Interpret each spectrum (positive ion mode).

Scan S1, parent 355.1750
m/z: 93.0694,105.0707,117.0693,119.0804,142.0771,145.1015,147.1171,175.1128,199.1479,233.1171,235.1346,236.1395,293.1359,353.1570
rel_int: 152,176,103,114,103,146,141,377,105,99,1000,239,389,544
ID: Ion C18H27O7+, likely [M+H]+ of C18H26O7; structure open. Eluted at 3.0 min.

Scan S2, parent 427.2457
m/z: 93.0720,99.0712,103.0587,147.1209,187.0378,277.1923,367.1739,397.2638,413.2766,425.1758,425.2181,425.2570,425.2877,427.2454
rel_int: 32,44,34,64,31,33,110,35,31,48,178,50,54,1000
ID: Tentative composition C24H36NaO5+. Another ion of the same compound would help confirm this. Eluted at 3.0 min.

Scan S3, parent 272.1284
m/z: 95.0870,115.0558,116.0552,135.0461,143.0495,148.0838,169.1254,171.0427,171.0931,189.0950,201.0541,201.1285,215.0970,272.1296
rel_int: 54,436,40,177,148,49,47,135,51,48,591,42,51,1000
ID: The ion is C16H18NO3+. A better scan would help confirm this. Eluted at 3.4 min.

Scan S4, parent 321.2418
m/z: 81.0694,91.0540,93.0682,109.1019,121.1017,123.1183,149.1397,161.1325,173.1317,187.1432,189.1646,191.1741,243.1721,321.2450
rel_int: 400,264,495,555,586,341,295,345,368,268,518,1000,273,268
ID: The ion is C20H33O3+. Eluted at 3.5 min.

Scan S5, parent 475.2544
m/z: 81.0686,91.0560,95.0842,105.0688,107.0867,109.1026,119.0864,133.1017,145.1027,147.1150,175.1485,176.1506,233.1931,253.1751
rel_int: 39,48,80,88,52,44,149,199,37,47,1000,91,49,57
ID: Fragments with one fitting formula: 133.1017 C10H13+, 119.0864 C9H11+. Formula: undetermined. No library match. Eluted at 3.7 min.

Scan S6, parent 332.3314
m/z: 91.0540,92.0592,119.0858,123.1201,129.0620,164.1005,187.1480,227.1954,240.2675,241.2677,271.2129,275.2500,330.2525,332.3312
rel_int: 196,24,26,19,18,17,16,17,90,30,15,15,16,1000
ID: [M]+ of C23H42N; a weak lead is Benzyl-dimethyl-tetradecylammonium, CCCCCCCCCCCCCC[N+](C)(C)Cc1ccccc1 or something close to it. Class: Benzene and substituted derivatives. Eluted at 6.4 min.
Possible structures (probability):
Benzyl-dimethyl-tetradecylammonium, CCCCCCCCCCCCCC[N+](C)(C)Cc1ccccc1 as [M]+ 0.35
N-benzylhexadecan-1-amine, CCCCCCCCCCCCCCCCNCc1ccccc1 as [M+H]+ 0.06
Piptamine(antibiotic), CCCCCCCCCCCCCCCN(C)Cc1ccccc1 as [M+H]+ 0.04
something else 0.55
Peaks:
91.0540 = C7H7+
119.0858 = C9H11+
240.2675 = C16H34N+ (C7H8 lost)
332.3312 = C23H42N+ precursor

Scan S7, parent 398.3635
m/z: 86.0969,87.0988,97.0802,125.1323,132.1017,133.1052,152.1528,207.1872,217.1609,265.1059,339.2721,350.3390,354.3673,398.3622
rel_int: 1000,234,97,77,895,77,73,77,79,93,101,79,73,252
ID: [M+H]+ of C24H47NO3; a weak lead is 4-methyl-2-(octadecanoylamino)pentanoic acid, CCCCCCCCCCCCCCCCCC(=O)NC(CC(C)C)C(=O)O or something close to it. Class: Carboxylic acids and derivatives. Eluted at 7.0 min.
Possible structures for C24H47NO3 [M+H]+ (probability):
4-methyl-2-(octadecanoylamino)pentanoic acid, CCCCCCCCCCCCCCCCCC(=O)NC(CC(C)C)C(=O)O 0.14
2-(octadecanoylamino)hexanoic acid, CCCCCCCCCCCCCCCCCC(=O)NC(CCCC)C(=O)O 0.05
something else 0.81
Peaks:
86.0969 = C5H12N+
125.1323 = C9H17+
132.1017 = C6H14NO2+
398.3622 = C24H48NO3+ precursor

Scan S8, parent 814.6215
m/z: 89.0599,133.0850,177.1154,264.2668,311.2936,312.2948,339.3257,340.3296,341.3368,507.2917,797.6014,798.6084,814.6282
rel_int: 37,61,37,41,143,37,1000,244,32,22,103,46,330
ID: Ion C42H88NO13+, likely [M+NH4]+ of C42H84O13; structure open. Eluted at 7.0 min.
Possible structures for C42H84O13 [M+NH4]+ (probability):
CCCCCCCCCCCCCCCCCCCC(=O)OCCOCCOCCOCCOCCOCCOCCOCCOCCOCCOCCO (in silico) 0.19
something else 0.81
Peaks:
133.0850 = C6H13O3+
264.2668 = C18H34N+
311.2936 = C20H39O2+
339.3257 = C22H43O2+
797.6014 = C42H85O13+ (NH3 lost)
814.6282 = C42H88NO13+ precursor

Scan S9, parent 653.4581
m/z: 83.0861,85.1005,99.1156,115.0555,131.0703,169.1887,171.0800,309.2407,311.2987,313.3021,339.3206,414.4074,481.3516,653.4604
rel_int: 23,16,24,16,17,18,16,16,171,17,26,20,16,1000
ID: Fragments with one fitting formula: 85.1005 C6H13+, 83.0861 C6H11+. Formula: undetermined. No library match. Eluted at 7.1 min.

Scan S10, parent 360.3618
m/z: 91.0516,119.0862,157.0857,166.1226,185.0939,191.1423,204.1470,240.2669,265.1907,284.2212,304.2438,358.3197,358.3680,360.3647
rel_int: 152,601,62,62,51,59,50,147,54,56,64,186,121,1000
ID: Tentative composition C25H46N+. Eluted at 7.5 min.
Peaks:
119.0862 = C9H11+
240.2669 = C16H34N+
360.3647 = C25H46N+ precursor

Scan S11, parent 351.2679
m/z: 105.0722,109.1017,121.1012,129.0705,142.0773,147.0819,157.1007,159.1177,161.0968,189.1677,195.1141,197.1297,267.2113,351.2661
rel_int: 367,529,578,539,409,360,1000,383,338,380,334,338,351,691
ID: Tentative composition C25H35O+. Eluted at 7.6 min.
Peaks:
109.1017 = C8H13+
121.1012 = C9H13+
129.0705 = C10H9+
142.0773 = C11H10+•
157.1007 = C12H13+
159.1177 = C12H15+
161.0968 = C11H13O+
267.2113 = C20H27+ (C5H8O lost)
351.2661 = C25H35O+ precursor

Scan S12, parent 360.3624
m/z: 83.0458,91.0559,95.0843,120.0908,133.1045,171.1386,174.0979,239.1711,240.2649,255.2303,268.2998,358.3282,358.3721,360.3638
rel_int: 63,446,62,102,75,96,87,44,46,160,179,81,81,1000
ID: The ion is C25H46N+. Eluted at 8.0 min.

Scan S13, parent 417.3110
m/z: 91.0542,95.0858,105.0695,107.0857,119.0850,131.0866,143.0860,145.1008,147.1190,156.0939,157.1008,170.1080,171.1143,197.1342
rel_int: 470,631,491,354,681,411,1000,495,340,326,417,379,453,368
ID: Fragments with one fitting formula: 157.1008 C12H13+, 145.1008 C11H13+, 143.0860 C11H11+, 119.0850 C9H11+, 107.0857 C8H11+, 105.0695 C8H9+, 95.0858 C7H11+, 91.0542 C7H7+. Commonly read as 91.0542 (benzyl or tropylium), though other structures fit. Formula: undetermined. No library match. Eluted at 8.3 min.

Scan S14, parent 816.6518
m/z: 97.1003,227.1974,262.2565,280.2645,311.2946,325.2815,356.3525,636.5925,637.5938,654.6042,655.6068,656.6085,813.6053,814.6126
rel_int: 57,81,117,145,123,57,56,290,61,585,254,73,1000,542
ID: Tentative composition C46H90NO10+. Much of the strong signal is not assigned to this ion. Eluted at 8.6 min.

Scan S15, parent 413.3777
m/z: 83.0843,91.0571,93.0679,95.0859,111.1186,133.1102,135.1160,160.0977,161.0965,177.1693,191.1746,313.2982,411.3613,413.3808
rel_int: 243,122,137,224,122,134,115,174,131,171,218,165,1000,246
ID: The ion is C29H49O+. Eluted at 9.0 min.

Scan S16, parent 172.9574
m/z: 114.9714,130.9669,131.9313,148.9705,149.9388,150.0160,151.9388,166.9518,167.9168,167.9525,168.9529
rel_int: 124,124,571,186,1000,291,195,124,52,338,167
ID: Likely inorganic or metal-containing ion. Eluted at 11.3 min.

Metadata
Species: Homo sapiens
Acquired on: maXis
Study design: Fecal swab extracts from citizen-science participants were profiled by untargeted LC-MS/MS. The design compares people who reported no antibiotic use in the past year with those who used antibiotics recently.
Method: RP C18 LC-MS/MS positive, maXis qTOF
Material: feces (swab extract)
Extract: 90% ethanol
Data set: AMG 500 antibiotics 09222016
